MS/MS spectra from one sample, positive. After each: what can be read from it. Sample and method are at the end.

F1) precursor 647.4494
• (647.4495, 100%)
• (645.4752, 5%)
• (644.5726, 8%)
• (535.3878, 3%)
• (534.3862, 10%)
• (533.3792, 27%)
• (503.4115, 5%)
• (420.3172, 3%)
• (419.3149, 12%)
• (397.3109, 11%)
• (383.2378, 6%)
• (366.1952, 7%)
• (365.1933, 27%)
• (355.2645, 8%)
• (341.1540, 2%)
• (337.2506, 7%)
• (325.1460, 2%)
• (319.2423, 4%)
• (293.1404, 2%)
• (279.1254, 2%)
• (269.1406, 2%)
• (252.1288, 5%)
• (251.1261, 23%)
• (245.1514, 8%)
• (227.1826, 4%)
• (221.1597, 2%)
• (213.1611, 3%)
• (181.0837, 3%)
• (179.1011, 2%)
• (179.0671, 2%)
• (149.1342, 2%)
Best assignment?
C36H64NaO8+; most likely C36H64O8 as [M+Na]+. No structure assigned. It comes off at 402 s.

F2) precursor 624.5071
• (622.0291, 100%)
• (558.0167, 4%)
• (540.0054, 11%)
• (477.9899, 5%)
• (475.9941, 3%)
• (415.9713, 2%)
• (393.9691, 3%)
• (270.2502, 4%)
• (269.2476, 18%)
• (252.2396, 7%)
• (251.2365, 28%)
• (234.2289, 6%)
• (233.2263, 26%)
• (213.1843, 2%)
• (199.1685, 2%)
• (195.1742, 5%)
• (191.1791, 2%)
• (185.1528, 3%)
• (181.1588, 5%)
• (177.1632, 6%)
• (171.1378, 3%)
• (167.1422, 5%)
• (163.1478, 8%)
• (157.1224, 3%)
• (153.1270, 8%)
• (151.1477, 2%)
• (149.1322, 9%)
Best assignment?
By mass alone: 163.1478 C12H19+, 153.1270 C10H17O+, 149.1322 C11H17+. No confident formula. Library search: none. It comes off at 376 s.

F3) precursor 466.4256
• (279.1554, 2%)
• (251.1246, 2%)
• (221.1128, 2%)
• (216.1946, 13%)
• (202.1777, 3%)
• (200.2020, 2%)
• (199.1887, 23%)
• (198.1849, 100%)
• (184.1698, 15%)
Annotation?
Ion formula probably C29H56NO3+. (p = 0.56). It comes off at 407 s.
Assigned peaks: 216.1946 C12H26NO2+; 198.1849 C12H24NO+; 184.1698 C11H22NO+

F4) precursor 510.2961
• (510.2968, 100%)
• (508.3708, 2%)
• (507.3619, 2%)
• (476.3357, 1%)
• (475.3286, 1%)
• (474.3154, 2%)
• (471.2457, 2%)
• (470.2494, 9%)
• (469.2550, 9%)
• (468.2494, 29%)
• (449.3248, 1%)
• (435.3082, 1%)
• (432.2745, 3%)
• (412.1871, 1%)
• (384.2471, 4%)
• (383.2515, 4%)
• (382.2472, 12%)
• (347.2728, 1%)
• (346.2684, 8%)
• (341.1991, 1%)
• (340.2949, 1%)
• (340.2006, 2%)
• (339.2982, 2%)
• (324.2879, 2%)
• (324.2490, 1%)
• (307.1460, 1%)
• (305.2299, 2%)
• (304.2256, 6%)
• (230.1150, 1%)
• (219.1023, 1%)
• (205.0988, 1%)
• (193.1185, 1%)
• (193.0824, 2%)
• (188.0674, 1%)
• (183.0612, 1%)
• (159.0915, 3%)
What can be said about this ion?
Precursor loses C3H6 to 468.2494. By mass alone: 159.0915 C10H11N2+. No confident formula. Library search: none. It comes off at 336 s.

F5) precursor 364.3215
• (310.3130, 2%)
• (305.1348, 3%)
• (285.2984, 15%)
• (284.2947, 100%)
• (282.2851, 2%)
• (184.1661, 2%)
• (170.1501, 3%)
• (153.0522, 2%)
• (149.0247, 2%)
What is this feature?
Ion formula probably C23H42NO2+. (p = 0.72). It comes off at 375 s.
Assigned peaks: 284.2947 C18H38NO+
Possible structures for C23H41NO2 [M+H]+ (probability): N-(furan-2-ylmethyl)octadecanamide, CCCCCCCCCCCCCCCCCC(=O)NCc1ccco1: 10%; none of these: 90%

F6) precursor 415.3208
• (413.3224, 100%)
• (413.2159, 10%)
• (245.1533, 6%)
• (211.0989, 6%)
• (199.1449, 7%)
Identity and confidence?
Composition C27H43O3+; not identified further. A better scan would help confirm this. Some main peaks are unassigned, so the spectrum may be mixed. It comes off at 438 s.

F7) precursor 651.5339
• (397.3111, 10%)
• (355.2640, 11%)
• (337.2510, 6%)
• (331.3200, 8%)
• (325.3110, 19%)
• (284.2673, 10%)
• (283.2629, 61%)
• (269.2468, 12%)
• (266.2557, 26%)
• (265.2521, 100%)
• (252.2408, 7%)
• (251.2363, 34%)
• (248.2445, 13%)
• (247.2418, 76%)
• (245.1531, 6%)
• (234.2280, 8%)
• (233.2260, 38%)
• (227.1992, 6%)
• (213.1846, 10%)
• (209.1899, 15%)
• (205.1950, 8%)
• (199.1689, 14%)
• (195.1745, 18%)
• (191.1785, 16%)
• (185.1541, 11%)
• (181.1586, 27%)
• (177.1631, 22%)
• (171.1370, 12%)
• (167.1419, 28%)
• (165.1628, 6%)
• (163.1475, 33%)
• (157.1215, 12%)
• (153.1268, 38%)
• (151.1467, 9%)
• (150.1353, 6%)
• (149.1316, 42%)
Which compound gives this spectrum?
By mass alone: 163.1475 C12H19+, 153.1268 C10H17O+. Tentative formulas, best first: C43H71O4+ (score 0.40, explains 67%). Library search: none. It comes off at 393 s.

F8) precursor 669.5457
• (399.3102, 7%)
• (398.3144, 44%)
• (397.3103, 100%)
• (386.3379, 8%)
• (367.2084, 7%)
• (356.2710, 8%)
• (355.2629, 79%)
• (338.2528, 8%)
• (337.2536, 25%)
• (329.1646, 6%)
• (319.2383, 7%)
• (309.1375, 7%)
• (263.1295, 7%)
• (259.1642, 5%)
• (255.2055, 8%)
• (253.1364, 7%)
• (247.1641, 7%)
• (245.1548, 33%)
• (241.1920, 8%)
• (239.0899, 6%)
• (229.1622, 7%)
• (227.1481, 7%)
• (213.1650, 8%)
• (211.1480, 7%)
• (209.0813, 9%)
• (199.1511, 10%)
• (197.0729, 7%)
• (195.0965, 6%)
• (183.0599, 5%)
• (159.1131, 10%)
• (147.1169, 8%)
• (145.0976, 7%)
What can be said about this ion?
Ion formula probably C43H73O5+. A better scan would help confirm this. (p = 0.78). It comes off at 335 s.
Assigned peaks: 399.3102 C23H43O5+; 397.3103 C27H41O2+; 355.2629 C24H35O2+; 211.1480 C16H19+; 209.0813 C11H13O4+; 147.1169 C11H15+

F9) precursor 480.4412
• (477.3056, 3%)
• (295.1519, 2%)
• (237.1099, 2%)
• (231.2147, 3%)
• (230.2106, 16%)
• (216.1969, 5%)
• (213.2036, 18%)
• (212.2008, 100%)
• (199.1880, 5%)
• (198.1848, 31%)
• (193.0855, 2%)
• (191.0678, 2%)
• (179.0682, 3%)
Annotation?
Ion formula probably C30H58NO3+. A better scan would help confirm this. (p = 0.84). It comes off at 423 s.
Assigned peaks: 230.2106 C13H28NO2+; 212.2008 C13H26NO+; 198.1848 C12H24NO+

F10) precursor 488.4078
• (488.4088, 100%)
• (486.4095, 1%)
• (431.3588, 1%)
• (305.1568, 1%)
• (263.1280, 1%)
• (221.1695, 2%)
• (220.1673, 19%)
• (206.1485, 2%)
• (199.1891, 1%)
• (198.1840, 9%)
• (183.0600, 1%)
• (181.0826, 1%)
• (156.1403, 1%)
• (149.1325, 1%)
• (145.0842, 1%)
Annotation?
Ion formula probably C29H55NNaO3+. Another ion of the same compound would help confirm this. (p = 0.71). It comes off at 406 s.
Assigned peaks: 488.4088 C29H55NNaO3+ precursor; 220.1673 C12H23NNaO+; 198.1840 C12H24NO+; 181.0826 C8H14NaO3+; 149.1325 C11H17+

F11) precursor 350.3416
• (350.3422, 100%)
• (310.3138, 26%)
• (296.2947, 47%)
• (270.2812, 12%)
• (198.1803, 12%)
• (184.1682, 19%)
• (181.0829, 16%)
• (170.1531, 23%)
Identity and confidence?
Composition C23H44NO+; not identified further. A better scan would help confirm this. It comes off at 361 s.

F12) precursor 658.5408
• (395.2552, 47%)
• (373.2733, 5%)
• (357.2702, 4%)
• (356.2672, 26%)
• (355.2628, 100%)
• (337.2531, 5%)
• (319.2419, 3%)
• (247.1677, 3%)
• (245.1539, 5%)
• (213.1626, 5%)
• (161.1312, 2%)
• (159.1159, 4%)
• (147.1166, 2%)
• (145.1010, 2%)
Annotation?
Ion formula probably C41H72NO5+. (p = 0.52). It comes off at 410 s.
Assigned peaks: 373.2733 C24H37O3+; 355.2628 C24H35O2+; 337.2531 C24H33O+; 245.1539 C16H21O2+; 213.1626 C16H21+; 159.1159 C12H15+

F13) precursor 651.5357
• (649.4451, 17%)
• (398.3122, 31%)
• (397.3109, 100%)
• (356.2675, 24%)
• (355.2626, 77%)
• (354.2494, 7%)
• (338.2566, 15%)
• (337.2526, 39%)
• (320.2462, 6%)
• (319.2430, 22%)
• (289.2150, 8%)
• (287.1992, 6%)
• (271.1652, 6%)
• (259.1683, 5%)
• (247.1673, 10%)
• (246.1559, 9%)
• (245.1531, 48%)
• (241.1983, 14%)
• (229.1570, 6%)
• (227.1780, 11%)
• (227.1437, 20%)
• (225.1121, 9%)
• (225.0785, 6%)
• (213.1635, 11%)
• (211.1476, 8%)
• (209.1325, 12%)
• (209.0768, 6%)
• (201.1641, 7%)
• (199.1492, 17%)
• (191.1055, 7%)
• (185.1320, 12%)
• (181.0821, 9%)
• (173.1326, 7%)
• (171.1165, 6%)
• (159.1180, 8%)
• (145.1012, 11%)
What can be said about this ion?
By mass alone: 173.1326 C13H17+, 171.1165 C13H15+, 145.1012 C11H13+. No confident formula. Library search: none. It comes off at 370 s.

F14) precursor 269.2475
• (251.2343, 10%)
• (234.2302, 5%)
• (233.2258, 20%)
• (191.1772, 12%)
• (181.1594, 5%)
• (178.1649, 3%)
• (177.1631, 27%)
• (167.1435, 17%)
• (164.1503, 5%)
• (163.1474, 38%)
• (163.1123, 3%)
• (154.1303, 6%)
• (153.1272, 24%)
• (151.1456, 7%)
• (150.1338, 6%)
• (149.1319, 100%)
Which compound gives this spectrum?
C17H33O2+; most likely C17H32O2 as [M+H]+. No structure assigned. Some main peaks are unassigned, so the spectrum may be mixed. It comes off at 276 s.

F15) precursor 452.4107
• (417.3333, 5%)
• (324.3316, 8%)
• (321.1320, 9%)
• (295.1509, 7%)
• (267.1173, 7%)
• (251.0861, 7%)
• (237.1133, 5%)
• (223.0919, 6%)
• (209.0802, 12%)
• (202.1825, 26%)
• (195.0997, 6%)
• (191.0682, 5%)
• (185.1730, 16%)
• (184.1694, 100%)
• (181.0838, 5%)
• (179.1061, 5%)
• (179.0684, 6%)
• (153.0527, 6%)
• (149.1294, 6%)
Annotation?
Ion formula probably C28H54NO3+. A better scan would help confirm this. (p = 0.78). It comes off at 367 s.
Assigned peaks: 184.1694 C11H22NO+; 179.1061 C11H15O2+

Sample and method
MS platform: maXis
Study design: Synthetic mixtures of acyl esters were made by esterification with fatty acids of different chain lengths and analysed by LC-MS/MS to create reference MS/MS spectra. These spectra support reverse metabolomics searches of public data. No biological comparison is designed.
Method: LC-MS/MS, maXis Q-ToF, positive mode
Material: synthetic acyl ester mixture with fatty acid C17:1
Run type: standard
Title: Synthetic mixtures of acyl esters
MassIVE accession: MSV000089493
